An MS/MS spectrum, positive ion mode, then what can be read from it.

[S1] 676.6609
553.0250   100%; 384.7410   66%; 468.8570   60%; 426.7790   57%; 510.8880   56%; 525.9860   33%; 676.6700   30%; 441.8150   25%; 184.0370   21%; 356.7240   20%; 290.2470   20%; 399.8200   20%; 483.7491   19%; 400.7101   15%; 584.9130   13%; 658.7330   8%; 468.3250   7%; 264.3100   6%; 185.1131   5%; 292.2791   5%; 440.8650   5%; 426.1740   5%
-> Likely inorganic or metal-containing ion. Retention 35.5 min.

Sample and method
Source: Homo sapiens
Acquired on: Orbitrap Eclipse
Method: MS/MS in quadrupole linear ion trap
Material: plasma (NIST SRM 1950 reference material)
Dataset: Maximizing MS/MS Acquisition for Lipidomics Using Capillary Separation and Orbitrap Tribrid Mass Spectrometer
Keywords: lipidomics, nanoLC, tribrid instrument
MassIVE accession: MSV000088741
